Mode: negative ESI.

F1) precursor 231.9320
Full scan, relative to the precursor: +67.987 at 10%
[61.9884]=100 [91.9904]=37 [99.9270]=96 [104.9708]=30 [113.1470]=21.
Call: Likely inorganic or metal-containing ion. A better scan would help confirm this. Observed at 14.6 min. CE 53.

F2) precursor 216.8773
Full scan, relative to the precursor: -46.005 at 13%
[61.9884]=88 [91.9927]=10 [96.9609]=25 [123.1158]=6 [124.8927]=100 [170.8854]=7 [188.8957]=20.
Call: Likely inorganic or metal-containing ion. Observed at 15.2 min. CE 53.

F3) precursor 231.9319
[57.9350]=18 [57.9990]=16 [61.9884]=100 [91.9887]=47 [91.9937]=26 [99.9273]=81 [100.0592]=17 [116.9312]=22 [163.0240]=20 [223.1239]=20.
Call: Likely inorganic or metal-containing ion. A better scan would help confirm this. Observed at 15.0 min. CE 53.

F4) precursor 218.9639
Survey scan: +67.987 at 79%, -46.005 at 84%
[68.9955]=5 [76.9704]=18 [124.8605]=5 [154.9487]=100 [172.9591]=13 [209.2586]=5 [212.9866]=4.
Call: Precursor loses CH2O2 to 172.9591, CH2O2 + H2O to 154.9487. Assigned ions: 172.9591 C2H5O5S2-, 154.9487 C2H3O4S2-, 76.9704 CHO2S-. Best ion formula, uncertain: C3H7O7S2-. Observed at 15.3 min. CE 53.

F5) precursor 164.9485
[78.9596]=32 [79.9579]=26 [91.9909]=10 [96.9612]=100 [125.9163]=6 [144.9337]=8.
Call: Likely inorganic or metal-containing ion. The spectrum may be mixed. Observed at 15.2 min. CE 53.

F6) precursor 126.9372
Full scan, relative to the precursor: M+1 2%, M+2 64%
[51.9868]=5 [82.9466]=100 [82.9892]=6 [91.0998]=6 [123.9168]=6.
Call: Likely inorganic or metal-containing ion. Observed at 15.4 min. CE 53.

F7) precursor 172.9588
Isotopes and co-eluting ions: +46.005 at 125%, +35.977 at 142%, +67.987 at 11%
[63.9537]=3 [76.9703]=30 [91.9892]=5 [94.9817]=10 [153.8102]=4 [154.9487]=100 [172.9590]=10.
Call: Likely inorganic or metal-containing ion. Observed at 14.7 min. CE 53.

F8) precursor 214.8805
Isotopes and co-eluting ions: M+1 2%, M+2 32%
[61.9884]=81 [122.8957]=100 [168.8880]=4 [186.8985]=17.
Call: Likely inorganic or metal-containing ion. Observed at 15.2 min. CE 53.

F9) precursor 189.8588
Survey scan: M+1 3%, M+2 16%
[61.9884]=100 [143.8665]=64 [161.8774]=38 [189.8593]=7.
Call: Likely inorganic or metal-containing ion. A better scan would help confirm this. Observed at 15.1 min. CE 53.

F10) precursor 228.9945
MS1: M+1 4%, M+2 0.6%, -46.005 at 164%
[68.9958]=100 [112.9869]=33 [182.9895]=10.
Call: Main product ions: 182.9895 C3HF6O2-, 68.9958 CF3-. The ion is C4H3F6O4-. Observed at 14.8 min. CE 53.

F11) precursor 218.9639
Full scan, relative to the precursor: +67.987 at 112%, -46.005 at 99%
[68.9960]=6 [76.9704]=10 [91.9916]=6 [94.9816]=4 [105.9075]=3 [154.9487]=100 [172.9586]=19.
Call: Precursor loses CH2O2 to 172.9586, CH2O2 + H2O to 154.9487. Assigned ions: 172.9586 C2H5O5S2-, 154.9487 C2H3O4S2-. Best ion formula, uncertain: C3H7O7S2-. Observed at 14.9 min. CE 53.

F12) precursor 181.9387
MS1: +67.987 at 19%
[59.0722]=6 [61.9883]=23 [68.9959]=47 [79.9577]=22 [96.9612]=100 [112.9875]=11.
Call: Likely inorganic or metal-containing ion. A better scan would help confirm this. Observed at 15.2 min. CE 53.

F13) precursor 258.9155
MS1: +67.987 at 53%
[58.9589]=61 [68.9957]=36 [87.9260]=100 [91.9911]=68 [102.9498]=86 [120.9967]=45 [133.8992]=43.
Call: Likely inorganic or metal-containing ion. Observed at 14.8 min. CE 53.

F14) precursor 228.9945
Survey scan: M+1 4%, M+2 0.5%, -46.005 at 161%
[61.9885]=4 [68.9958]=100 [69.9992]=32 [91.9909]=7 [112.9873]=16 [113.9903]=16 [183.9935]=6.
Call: The ion is C4H3F6O4-. Likely class: Organooxygen compounds. A better scan would help confirm this. Observed at 14.9 min. CE 53.

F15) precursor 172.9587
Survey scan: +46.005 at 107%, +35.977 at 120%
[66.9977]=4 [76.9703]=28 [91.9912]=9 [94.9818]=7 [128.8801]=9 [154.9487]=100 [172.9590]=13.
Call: Likely inorganic or metal-containing ion. Observed at 15.1 min. CE 53.

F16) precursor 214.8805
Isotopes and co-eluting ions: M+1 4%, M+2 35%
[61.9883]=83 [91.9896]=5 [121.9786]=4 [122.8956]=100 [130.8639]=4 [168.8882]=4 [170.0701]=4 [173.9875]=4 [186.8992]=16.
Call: Likely inorganic or metal-containing ion. Observed at 14.9 min. CE 53.

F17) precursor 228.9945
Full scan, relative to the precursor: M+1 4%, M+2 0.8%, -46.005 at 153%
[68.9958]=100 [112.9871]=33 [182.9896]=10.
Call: Fragment formulas: 182.9896 C3HF6O2-, 68.9958 CF3-. The ion is C4H3F6O4-. Likely class: Organooxygen compounds. Observed at 15.2 min. CE 53.

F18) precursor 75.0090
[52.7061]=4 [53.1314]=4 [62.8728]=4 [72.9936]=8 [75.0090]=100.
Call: Best ion formula, uncertain: C2H3O3-. May be an in-source fragment. Observed at 14.5 min. CE 53.

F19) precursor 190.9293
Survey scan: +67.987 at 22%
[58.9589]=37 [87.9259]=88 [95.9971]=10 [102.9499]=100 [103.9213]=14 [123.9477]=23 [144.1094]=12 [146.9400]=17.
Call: Likely inorganic or metal-containing ion. Observed at 14.8 min. CE 53.

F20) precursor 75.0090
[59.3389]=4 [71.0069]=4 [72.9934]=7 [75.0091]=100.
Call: Best ion formula, uncertain: C2H3O3-. May be an in-source fragment. Observed at 15.0 min. CE 53.

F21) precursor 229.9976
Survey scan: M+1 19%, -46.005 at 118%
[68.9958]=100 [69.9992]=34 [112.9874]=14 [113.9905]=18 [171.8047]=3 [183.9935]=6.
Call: The ion is C4H3F6O4-. Likely class: Organooxygen compounds. The selected precursor is its M+1 isotope peak. Observed at 15.3 min. CE 53.

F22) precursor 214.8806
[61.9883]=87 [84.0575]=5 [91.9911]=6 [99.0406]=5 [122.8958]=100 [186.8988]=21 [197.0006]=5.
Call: Likely inorganic or metal-containing ion. Observed at 14.5 min. CE 53.

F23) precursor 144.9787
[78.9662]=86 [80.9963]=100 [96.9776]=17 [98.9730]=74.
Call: Likely inorganic or metal-containing ion. The spectrum may be mixed. Observed at 14.8 min. CE 53.

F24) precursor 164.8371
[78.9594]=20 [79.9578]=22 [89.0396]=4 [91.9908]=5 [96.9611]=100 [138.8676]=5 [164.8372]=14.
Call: Likely inorganic or metal-containing ion. The spectrum may be mixed. Observed at 15.3 min. CE 53.

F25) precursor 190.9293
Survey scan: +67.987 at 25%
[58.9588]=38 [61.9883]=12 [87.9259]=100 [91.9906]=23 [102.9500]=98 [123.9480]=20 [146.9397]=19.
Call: Likely inorganic or metal-containing ion. Observed at 15.2 min. CE 53.

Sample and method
Acquired on: Thermo Q Exactive Orbitrap
Run type: blank
Study: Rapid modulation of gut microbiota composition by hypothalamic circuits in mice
